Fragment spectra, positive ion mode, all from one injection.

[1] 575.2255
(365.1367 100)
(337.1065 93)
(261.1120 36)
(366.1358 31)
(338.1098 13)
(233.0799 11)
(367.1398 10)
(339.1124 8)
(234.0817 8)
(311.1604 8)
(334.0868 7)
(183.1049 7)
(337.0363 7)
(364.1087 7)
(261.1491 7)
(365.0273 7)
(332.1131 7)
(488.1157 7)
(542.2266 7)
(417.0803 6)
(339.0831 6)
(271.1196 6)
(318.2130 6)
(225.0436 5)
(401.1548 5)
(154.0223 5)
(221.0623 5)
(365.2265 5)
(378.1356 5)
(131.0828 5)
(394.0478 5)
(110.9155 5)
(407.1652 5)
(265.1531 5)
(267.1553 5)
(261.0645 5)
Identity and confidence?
C31H36NaO9+; most likely C31H36O9 as [M+Na]+. No structure assigned. RT = 159 s.
Peak formulas, by exact mass: 221.0623 = C6H14NaO7+ | 233.0799 = C13H13O4+ | 261.1120 = C15H17O4+ | 267.1553 = C13H24NaO4+ | 311.1604 = C18H24NaO3+ | 337.1065 = C20H17O5+ | 401.1548 = C20H26NaO7+ | 407.1652 = C19H28NaO8+

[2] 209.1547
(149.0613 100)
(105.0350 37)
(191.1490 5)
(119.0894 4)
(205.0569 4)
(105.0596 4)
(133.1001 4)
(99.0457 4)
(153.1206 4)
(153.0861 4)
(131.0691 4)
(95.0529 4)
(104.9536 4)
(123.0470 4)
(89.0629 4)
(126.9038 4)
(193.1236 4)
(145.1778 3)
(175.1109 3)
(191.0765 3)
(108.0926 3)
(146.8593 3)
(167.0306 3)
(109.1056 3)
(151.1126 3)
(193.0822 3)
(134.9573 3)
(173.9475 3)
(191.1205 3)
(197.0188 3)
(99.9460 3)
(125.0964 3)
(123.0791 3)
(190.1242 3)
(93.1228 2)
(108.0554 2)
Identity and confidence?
Ion formula probably C13H21O2+. This spectrum alone may not be enough to confirm it. Some main peaks are unassigned, so the spectrum may be mixed. RT = 113 s

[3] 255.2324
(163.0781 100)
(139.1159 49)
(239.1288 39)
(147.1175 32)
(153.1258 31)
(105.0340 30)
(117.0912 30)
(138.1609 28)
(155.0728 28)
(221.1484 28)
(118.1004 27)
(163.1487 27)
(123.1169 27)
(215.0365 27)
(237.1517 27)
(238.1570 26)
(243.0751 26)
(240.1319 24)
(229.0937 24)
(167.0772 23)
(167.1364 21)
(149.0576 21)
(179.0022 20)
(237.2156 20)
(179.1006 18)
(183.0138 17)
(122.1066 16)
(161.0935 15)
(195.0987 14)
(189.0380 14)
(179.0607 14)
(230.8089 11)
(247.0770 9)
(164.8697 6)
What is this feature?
Ion formula probably C16H31O2+. Some main peaks are unassigned, so the spectrum may be mixed. RT = 133 s

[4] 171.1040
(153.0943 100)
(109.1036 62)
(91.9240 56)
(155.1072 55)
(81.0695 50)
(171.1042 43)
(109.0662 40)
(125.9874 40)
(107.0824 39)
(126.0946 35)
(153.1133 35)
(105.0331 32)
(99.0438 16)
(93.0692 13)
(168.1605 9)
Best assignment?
Unknown. RT = 116 s

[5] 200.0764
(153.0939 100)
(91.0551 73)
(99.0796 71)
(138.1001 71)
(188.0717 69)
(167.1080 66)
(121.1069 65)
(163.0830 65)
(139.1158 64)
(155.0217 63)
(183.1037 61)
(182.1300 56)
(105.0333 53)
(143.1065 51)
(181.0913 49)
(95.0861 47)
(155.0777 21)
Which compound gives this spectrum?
Fragments with one fitting formula: 95.0861 C7H11+. RT = 72 s

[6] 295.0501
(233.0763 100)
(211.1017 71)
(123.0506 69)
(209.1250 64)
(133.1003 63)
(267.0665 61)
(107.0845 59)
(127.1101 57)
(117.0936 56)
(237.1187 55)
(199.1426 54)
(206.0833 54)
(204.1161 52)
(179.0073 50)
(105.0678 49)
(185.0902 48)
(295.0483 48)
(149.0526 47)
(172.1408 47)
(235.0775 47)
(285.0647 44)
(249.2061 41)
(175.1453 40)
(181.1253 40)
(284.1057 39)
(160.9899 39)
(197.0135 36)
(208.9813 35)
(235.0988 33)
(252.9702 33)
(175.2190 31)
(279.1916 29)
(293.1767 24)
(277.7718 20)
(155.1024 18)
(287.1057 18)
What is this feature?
Unassigned. RT = 146 s

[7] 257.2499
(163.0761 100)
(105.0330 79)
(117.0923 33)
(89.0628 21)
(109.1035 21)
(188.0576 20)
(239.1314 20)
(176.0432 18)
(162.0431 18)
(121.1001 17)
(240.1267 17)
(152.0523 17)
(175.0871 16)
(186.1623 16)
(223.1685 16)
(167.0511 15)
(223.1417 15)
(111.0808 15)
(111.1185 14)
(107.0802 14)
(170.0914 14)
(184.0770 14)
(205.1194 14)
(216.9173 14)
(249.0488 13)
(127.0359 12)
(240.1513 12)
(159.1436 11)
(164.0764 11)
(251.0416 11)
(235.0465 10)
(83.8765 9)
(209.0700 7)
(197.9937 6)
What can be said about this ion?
Unassigned. RT = 170 s

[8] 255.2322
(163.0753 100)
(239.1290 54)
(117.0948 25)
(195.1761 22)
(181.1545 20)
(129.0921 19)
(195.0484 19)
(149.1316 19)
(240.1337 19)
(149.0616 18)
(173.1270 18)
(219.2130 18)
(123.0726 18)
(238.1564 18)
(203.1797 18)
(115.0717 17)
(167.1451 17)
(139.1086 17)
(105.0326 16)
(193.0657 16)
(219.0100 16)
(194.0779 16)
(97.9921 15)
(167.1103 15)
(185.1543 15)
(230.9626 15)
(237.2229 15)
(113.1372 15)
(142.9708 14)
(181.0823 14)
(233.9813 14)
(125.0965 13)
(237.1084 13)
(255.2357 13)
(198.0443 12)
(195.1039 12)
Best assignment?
Ion formula probably C16H31O2+. Some main peaks are unassigned, so the spectrum may be mixed. RT = 79 s

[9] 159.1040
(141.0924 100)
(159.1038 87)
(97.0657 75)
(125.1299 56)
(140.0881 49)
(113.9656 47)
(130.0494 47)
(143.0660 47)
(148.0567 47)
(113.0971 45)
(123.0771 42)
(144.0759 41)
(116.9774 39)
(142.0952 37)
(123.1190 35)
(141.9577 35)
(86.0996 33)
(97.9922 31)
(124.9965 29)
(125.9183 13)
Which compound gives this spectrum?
Precursor loses H2O to 141.0924, CH2O2 to 113.0971. RT = 141 s

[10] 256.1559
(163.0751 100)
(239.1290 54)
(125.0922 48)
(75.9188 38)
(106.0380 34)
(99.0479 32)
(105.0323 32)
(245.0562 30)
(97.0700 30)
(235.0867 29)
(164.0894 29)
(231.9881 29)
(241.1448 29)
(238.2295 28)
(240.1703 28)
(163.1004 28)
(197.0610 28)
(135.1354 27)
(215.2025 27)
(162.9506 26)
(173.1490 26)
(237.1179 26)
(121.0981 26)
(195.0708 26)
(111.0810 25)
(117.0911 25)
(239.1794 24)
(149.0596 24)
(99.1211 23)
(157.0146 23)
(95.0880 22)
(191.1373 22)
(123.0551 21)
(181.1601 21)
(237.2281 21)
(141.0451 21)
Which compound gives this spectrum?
Precursor loses NH3 to 239.1290. Fragments with one fitting formula: 117.0911 C6H13O2+. RT = 102 s

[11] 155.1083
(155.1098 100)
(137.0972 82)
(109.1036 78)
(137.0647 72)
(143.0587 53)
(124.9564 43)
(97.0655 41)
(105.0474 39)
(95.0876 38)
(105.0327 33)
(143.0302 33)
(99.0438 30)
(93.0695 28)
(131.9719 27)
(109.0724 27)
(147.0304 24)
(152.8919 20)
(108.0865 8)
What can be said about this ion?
Precursor loses H2O to 137.0972, C2H4O2 to 95.0876. RT = 63 s

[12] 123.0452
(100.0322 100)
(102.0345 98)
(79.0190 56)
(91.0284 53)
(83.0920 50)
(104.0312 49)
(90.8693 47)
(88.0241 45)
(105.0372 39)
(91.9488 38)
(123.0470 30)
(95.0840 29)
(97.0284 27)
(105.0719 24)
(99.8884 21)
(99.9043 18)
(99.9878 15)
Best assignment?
Fragments with one fitting formula: 97.0284 C5H5O2+. RT = 149 s

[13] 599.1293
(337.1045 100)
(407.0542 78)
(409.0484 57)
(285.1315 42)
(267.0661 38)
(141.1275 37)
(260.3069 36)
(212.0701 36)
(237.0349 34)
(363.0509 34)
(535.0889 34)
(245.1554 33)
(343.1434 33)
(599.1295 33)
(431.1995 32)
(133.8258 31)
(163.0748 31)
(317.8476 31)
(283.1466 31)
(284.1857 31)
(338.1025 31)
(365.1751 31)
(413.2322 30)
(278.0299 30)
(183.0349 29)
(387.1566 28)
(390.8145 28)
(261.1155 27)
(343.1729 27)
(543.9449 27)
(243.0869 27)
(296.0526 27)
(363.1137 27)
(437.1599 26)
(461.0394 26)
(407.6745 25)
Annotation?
Fragments with one fitting formula: 141.1275 C9H17O+. RT = 151 s

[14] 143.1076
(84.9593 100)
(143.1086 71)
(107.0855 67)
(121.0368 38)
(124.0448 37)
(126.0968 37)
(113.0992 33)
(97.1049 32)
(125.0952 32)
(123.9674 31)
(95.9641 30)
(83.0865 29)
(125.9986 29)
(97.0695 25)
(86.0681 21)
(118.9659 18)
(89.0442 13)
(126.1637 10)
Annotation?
Precursor loses H2O to 125.0952, 2 H2O to 107.0855, C2H4O2 to 83.0865. RT = 115 s

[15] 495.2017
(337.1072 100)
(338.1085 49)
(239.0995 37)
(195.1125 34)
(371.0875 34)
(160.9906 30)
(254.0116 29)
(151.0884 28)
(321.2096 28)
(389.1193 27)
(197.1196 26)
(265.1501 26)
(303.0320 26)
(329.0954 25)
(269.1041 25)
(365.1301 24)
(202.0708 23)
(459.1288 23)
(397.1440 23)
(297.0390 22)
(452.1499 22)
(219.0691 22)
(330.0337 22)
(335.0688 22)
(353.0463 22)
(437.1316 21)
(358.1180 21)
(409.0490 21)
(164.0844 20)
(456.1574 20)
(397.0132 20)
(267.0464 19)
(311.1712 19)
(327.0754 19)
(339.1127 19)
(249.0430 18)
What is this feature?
Unknown. RT = 136 s

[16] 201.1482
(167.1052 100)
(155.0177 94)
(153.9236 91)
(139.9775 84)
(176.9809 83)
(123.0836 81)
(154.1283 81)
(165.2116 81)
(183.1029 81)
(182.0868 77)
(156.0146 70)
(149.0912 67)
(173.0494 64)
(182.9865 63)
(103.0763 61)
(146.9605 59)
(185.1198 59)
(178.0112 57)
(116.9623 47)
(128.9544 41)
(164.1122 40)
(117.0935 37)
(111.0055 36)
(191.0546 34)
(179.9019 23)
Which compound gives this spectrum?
Ion formula probably C11H21O3+. Some main peaks are unassigned, so the spectrum may be mixed. RT = 105 s

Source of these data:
Source: Homo sapiens
Mass spectrometer: maXis
Preparation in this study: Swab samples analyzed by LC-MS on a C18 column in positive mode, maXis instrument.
Material: skin swab, navel
Method: C18 column, positive mode, maXis
Data set: Surferbiome London
